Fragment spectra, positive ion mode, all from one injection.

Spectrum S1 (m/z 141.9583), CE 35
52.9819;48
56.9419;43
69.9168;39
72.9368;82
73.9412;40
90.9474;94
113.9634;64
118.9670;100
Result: Reads as inorganic or metal-containing ion. Retention time: 8.2 min.

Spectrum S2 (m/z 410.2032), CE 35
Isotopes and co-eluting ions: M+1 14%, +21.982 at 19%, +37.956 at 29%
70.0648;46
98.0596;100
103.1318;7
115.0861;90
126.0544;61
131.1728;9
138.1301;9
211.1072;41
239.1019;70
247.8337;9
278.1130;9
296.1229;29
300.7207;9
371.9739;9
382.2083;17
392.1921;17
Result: Ion formula probably C18H28N5O6+. Retention time: 8.2 min.
Assigned peaks: 392.1921 C18H26N5O5+ loss of H2O; 296.1229 C13H18N3O5+ loss of C5H10N2O; 278.1130 C13H16N3O4+ loss of C5H12N2O2; 239.1019 C11H15N2O4+ loss of C7H13N3O2; 211.1072 C10H15N2O3+ loss of C8H13N3O3; 126.0544 C6H8NO2+; 115.0861 C5H11N2O+; 98.0596 C5H8NO+; 70.0648 C4H8N+
Ranked candidates for C18H27N5O6 [M+H]+: NC(=O)C1CCCN1C(=O)CNC(=O)C1CC(O)CN1C(=O)C1CCCN1C=O (in silico): 14%; not listed: 86%

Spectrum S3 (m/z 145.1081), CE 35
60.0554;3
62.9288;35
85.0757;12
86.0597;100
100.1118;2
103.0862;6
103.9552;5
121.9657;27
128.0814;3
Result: Tentatively 4-guanidinobutanamide, NC(=O)CCCN=C(N)N (C5H12N4O, [M+H]+). The spectrum may be mixed. Retention time: 8.2 min.
Assigned peaks: 103.0862 C4H11N2O+ loss of CH2N2; 86.0597 C4H8NO+ loss of CH5N3; 85.0757 C4H9N2+ loss of CH4N2O
Ranked candidates for C5H12N4O [M+H]+: 4-guanidinobutanamide, NC(=O)CCCN=C(N)N: 68%; 4-(hydrazinylmethylideneamino)butanamide, NN=CNCCCC(N)=O: 6%; 2-(4-nitrosobutyl)guanidine, NC(N)=NCCCCN=O: 3%; not listed: 23%

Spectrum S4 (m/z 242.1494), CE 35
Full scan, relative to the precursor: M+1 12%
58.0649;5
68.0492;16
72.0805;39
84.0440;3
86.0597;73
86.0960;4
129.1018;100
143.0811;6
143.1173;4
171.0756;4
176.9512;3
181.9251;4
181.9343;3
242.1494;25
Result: [M+H]+ of C11H19N3O3; probably O=C(NCC(=O)N1CCCC1)C1CC(O)CN1 or a near isomer. Class: Carboxylic acids and derivatives. Retention time: 8.3 min.
Assigned peaks: 242.1494 C11H20N3O3+ precursor; 171.0756 C7H11N2O3+ loss of C4H9N; 143.0811 C6H11N2O2+ loss of C5H9NO; 129.1018 C6H13N2O+ loss of C5H7NO2; 86.0960 C5H12N+ loss of C6H8N2O3; 86.0597 C4H8NO+ loss of C7H12N2O2; 72.0805 C4H10N+ loss of C7H10N2O3; 68.0492 C4H6N+ loss of C7H14N2O3; 58.0649 C3H8N+ loss of C8H12N2O3
Ranked candidates for C11H19N3O3 [M+H]+: O=C(NCC(=O)N1CCCC1)C1CC(O)CN1: 77%; not listed: 23%

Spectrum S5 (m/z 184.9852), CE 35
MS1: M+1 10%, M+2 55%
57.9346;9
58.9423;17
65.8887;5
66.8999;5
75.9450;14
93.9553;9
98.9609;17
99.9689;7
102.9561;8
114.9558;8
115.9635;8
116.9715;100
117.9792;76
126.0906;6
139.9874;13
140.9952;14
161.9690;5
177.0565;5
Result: Reads as inorganic or metal-containing ion. Retention time: 8.3 min.

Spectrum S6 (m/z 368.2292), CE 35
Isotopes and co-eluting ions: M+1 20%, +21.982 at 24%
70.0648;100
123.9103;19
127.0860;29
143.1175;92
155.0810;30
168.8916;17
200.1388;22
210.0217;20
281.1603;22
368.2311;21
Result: Not annotated. Retention time: 8.3 min.

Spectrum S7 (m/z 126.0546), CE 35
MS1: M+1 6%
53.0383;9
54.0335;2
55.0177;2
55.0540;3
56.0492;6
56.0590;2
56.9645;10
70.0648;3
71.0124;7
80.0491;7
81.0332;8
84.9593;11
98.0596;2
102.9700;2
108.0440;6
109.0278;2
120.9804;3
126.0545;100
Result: Ion C6H8NO2+, likely [M+H]+ of C6H7NO2; structure open. Retention time: 8.3 min.
Assigned peaks: 126.0545 C6H8NO2+ precursor; 109.0278 C6H5O2+ loss of NH3; 108.0440 C6H6NO+ loss of H2O; 98.0596 C5H8NO+ loss of CO; 81.0332 C5H5O+ loss of CH3NO; 80.0491 C5H6N+ loss of CH2O2; 71.0124 C3H3O2+ loss of C3H5N; 70.0648 C4H8N+ loss of C2O2; 56.0492 C3H6N+ loss of C3H2O2; 55.0540 C4H7+ loss of C2HNO2; 55.0177 C3H3O+ loss of C3H5NO; 54.0335 C3H4N+ loss of C3H4O2; 53.0383 C4H5+ loss of C2H3NO2
Ranked candidates for C6H7NO2 [M+H]+: 7-methyl-4H-1,4-oxazepin-5-one, CC1=CC(=O)NC=CO1: 9%; 2-methyl-4H-1,4-oxazepin-5-one, CC1=CNC(=O)C=CO1: 6%; Cc1occc(=O)c1N (in silico): 4%; 2-methyl-1,4-oxazepin-6-ol, CC1=CN=CC(O)=CO1: 3%; Cc1c(N)occc1=O (in silico): 3%; not listed: 75%

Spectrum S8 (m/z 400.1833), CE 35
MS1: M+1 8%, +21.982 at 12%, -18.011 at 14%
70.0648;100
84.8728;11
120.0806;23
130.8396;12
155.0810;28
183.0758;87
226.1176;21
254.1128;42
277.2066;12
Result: Ion formula probably C16H26N5O7+. This scan alone may not settle the call. Retention time: 8.3 min.
Assigned peaks: 254.1128 C11H16N3O4+ loss of C5H10N2O3; 226.1176 C10H16N3O3+ loss of C6H10N2O4; 183.0758 C8H11N2O3+; 155.0810 C7H11N2O2+; 120.0806 C8H10N+; 70.0648 C4H8N+

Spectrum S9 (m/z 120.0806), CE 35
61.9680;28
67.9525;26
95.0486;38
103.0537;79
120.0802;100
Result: The ion is C8H10N+. Possibly formed in the source. Retention time: 8.3 min.

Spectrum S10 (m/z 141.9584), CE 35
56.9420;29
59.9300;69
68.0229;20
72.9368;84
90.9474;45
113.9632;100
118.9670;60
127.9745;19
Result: Reads as inorganic or metal-containing ion. Retention time: 8.3 min.

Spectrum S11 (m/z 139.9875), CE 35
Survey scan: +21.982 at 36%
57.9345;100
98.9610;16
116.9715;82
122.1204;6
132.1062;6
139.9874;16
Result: Reads as inorganic or metal-containing ion. Retention time: 8.3 min.

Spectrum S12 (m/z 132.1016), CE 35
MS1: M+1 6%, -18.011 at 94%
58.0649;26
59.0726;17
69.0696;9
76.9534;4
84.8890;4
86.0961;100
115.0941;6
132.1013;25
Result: [M+H]+ of C6H13NO2; a weak lead is Isoleucine, CCC(C)C(N)C(=O)O or something close to it. Class: Carboxylic acids and derivatives. Retention time: 8.3 min.
Assigned peaks: 132.1013 C6H14NO2+ precursor; 86.0961 C5H12N+ loss of CH2O2; 69.0696 C5H9+ loss of CH5NO2; 58.0649 C3H8N+ loss of C3H6O2
Ranked candidates for C6H13NO2 [M+H]+: Isoleucine, CCC(C)C(N)C(=O)O: 51%; Leucine, CC(C)CC(N)C(=O)O: 9%; Norleucine, CCCCC(N)C(=O)O: 3%; not listed: 37%

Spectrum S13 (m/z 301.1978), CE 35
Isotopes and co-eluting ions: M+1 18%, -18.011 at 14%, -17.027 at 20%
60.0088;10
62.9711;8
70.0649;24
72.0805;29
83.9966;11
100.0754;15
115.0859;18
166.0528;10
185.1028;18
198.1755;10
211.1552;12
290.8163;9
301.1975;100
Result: Ion C12H25N6O3+, likely [M+H]+ of C12H24N6O3; structure open. This scan alone may not settle the call. Retention time: 8.3 min.
Assigned peaks: 301.1975 C12H25N6O3+ precursor; 211.1552 C10H19N4O+ loss of C2H6N2O2; 185.1028 C7H13N4O2+ loss of C5H12N2O; 115.0859 C5H11N2O+ loss of C7H14N4O2; 100.0754 C5H10NO+; 72.0805 C4H10N+; 70.0649 C4H8N+; 60.0088 CH2NO2+

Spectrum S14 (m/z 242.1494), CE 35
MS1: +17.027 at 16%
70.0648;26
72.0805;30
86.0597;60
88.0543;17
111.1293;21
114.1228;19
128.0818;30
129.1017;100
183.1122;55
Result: Ion C11H20N3O3+, likely [M+H]+ of C11H19N3O3; structure open. Class: Carboxylic acids and derivatives. Retention time: 8.3 min.
Assigned peaks: 183.1122 C9H15N2O2+ loss of C2H5NO; 129.1017 C6H13N2O+ loss of C5H7NO2; 128.0818 C5H10N3O+ loss of C6H10O2; 86.0597 C4H8NO+ loss of C7H12N2O2; 72.0805 C4H10N+ loss of C7H10N2O3; 70.0648 C4H8N+ loss of C7H12N2O3

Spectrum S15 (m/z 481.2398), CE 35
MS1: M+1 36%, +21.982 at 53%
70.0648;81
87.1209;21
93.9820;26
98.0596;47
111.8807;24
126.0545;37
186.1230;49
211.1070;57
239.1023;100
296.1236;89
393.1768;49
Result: Ion C21H33N6O7+, likely [M+H]+ of C21H32N6O7; structure open. Retention time: 8.3 min.
Assigned peaks: 296.1236 C13H18N3O5+ loss of C8H15N3O2; 211.1070 C10H15N2O3+; 186.1230 C8H16N3O2+; 126.0545 C6H8NO2+; 98.0596 C5H8NO+; 70.0648 C4H8N+
Ranked candidates for C21H32N6O7 [M+H]+: CC(NC(=O)C1CCCN1C(=O)CNC(=O)C1CC(O)CN1C(=O)C1CCCN1C=O)C(N)=O (in silico): 22%; not listed: 78%

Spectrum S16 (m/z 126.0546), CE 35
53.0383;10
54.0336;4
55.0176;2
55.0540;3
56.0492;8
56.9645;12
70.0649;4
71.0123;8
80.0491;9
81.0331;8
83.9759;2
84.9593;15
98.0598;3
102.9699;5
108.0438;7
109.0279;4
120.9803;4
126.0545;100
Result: Ion C6H8NO2+, likely [M+H]+ of C6H7NO2; structure open. Retention time: 8.3 min.
Assigned peaks: 126.0545 C6H8NO2+ precursor; 109.0279 C6H5O2+ loss of NH3; 108.0438 C6H6NO+ loss of H2O; 98.0598 C5H8NO+ loss of CO; 81.0331 C5H5O+ loss of CH3NO; 80.0491 C5H6N+ loss of CH2O2; 71.0123 C3H3O2+ loss of C3H5N; 70.0649 C4H8N+ loss of C2O2; 56.0492 C3H6N+ loss of C3H2O2; 55.0540 C4H7+ loss of C2HNO2; 55.0176 C3H3O+ loss of C3H5NO; 54.0336 C3H4N+ loss of C3H4O2; 53.0383 C4H5+ loss of C2H3NO2
Ranked candidates for C6H7NO2 [M+H]+: 7-methyl-4H-1,4-oxazepin-5-one, CC1=CC(=O)NC=CO1: 9%; 2-methyl-4H-1,4-oxazepin-5-one, CC1=CNC(=O)C=CO1: 6%; Cc1occc(=O)c1N (in silico): 4%; 2-methyl-1,4-oxazepin-6-ol, CC1=CN=CC(O)=CO1: 3%; Cc1c(N)occc1=O (in silico): 3%; not listed: 75%

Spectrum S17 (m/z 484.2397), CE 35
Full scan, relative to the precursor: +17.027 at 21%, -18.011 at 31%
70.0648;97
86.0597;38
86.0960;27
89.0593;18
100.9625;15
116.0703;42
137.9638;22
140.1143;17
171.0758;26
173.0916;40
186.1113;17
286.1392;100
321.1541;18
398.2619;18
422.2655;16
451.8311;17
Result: Unassigned. Retention time: 8.3 min.

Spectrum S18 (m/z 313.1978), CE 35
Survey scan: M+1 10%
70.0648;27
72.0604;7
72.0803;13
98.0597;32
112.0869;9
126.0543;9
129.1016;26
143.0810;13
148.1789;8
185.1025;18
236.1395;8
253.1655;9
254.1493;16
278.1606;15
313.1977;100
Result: Ion C13H25N6O3+, likely [M+H]+ of C13H24N6O3; structure open. Class: Carboxylic acids and derivatives. Retention time: 8.3 min.
Assigned peaks: 313.1977 C13H25N6O3+ precursor; 278.1606 C13H20N5O2+ loss of H2O + NH3; 254.1493 C12H20N3O3+ loss of CH5N3; 253.1655 C12H21N4O2+ loss of CH4N2O; 185.1025 C7H13N4O2+ loss of C6H12N2O; 143.0810 C6H11N2O2+ loss of C7H14N4O; 129.1016 C6H13N2O+ loss of C7H12N4O2; 126.0543 C6H8NO2+ loss of C7H17N5O; 112.0869 C5H10N3+; 98.0597 C5H8NO+; 72.0803 C4H10N+; 70.0648 C4H8N+

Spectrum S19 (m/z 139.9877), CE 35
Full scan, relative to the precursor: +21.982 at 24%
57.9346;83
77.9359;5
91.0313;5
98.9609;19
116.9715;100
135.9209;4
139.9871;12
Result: Reads as inorganic or metal-containing ion. Retention time: 8.3 min.

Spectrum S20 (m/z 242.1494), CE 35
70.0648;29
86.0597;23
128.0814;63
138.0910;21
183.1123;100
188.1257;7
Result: Ion formula probably C11H20N3O3+. Class: Carboxylic acids and derivatives. The spectrum may be mixed. Retention time: 8.3 min.
Assigned peaks: 183.1123 C9H15N2O2+ loss of C2H5NO; 138.0910 C8H12NO+ loss of C3H8N2O2; 128.0814 C5H10N3O+ loss of C6H10O2; 86.0597 C4H8NO+ loss of C7H12N2O2; 70.0648 C4H8N+ loss of C7H12N2O3

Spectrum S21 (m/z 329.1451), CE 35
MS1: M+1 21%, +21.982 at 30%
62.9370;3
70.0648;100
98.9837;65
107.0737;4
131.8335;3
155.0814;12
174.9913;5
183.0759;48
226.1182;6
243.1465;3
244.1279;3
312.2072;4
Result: Ion formula probably C13H21N4O6+. Retention time: 8.4 min.
Assigned peaks: 226.1182 C10H16N3O3+ loss of C3H5NO3; 183.0759 C8H11N2O3+ loss of C5H10N2O3; 155.0814 C7H11N2O2+ loss of C6H10N2O4; 70.0648 C4H8N+
Ranked candidates for C13H20N4O6 [M+H]+: CC(NC(=O)C1CCCN1C(=O)CNC=O)C(=O)NCC(=O)O (in silico): 15%; not listed: 85%

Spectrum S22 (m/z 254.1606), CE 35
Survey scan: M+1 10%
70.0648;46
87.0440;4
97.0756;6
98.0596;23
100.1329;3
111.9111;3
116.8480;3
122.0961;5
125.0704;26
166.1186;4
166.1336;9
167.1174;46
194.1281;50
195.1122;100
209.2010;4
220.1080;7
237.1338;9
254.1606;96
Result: [M+H]+ of C11H19N5O2; a weak lead is Verpacamide A, NC(N)=NCCCC1NC(=O)C2CCCN2C1=O or something close to it. Class: Carboxylic acids and derivatives. Retention time: 8.4 min.
Assigned peaks: 254.1606 C11H20N5O2+ precursor; 237.1338 C11H17N4O2+ loss of NH3; 195.1122 C10H15N2O2+ loss of CH5N3; 194.1281 C10H16N3O+ loss of CH4N2O; 167.1174 C9H15N2O+ loss of C2H5N3O; 166.1336 C9H16N3+ loss of C2H4N2O2; 125.0704 C6H9N2O+ loss of C5H11N3O; 122.0961 C8H12N+ loss of C3H8N4O2; 98.0596 C5H8NO+ loss of C6H12N4O; 97.0756 C5H9N2+ loss of C6H11N3O2; 87.0440 C4H7O2+ loss of C7H13N5; 70.0648 C4H8N+ loss of C7H12N4O2
Ranked candidates for C11H19N5O2 [M+H]+: Verpacamide A, NC(N)=NCCCC1NC(=O)C2CCCN2C1=O: 58%; not listed: 42%

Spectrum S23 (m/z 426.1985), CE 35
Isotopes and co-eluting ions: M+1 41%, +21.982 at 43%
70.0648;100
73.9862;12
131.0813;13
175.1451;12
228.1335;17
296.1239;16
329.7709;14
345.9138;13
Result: Unknown. Retention time: 8.4 min.

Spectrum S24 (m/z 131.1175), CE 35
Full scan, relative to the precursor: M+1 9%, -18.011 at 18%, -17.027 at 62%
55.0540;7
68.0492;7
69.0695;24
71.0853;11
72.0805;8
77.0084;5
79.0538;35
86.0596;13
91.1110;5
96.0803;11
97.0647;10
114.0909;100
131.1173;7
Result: Tentatively epsilon-aminocaproamide, NCCCCCC(N)=O (C6H14N2O, [M+H]+). Retention time: 8.4 min.
Assigned peaks: 131.1173 C6H15N2O+ precursor; 114.0909 C6H12NO+ loss of NH3; 96.0803 C6H10N+ loss of H2O + NH3; 86.0596 C4H8NO+ loss of C2H7N; 72.0805 C4H10N+ loss of C2H5NO; 71.0853 C5H11+ loss of CH4N2O; 69.0695 C5H9+ loss of CH6N2O; 68.0492 C4H6N+ loss of C2H9NO; 55.0540 C4H7+ loss of C2H8N2O
Ranked candidates for C6H14N2O [M+H]+: epsilon-aminocaproamide, NCCCCCC(N)=O: 56%; not listed: 44%

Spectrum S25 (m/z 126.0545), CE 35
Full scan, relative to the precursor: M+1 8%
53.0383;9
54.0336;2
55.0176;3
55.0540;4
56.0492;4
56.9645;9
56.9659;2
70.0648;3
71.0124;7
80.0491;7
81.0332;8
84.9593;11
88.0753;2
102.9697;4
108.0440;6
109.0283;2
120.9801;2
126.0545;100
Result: Ion C6H8NO2+, likely [M+H]+ of C6H7NO2; structure open. Retention time: 8.4 min.
Assigned peaks: 126.0545 C6H8NO2+ precursor; 109.0283 C6H5O2+ loss of NH3; 108.0440 C6H6NO+ loss of H2O; 81.0332 C5H5O+ loss of CH3NO; 80.0491 C5H6N+ loss of CH2O2; 71.0124 C3H3O2+ loss of C3H5N; 70.0648 C4H8N+ loss of C2O2; 56.0492 C3H6N+ loss of C3H2O2; 55.0540 C4H7+ loss of C2HNO2; 55.0176 C3H3O+ loss of C3H5NO; 54.0336 C3H4N+ loss of C3H4O2; 53.0383 C4H5+ loss of C2H3NO2
Ranked candidates for C6H7NO2 [M+H]+: 7-methyl-4H-1,4-oxazepin-5-one, CC1=CC(=O)NC=CO1: 9%; 2-methyl-4H-1,4-oxazepin-5-one, CC1=CNC(=O)C=CO1: 6%; Cc1occc(=O)c1N (in silico): 4%; 2-methyl-1,4-oxazepin-6-ol, CC1=CN=CC(O)=CO1: 3%; Cc1c(N)occc1=O (in silico): 3%; not listed: 75%

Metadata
Sample origin: Homo sapiens
Mass spectrometer: Obitrap ID-X Tribrid
Run details: clinical group: deceased body donor; decomposition stage: Skeletonised; method: HILIC, positive ESI, metabolomics; material: tibial bone; time: 790 days post-mortem
Study: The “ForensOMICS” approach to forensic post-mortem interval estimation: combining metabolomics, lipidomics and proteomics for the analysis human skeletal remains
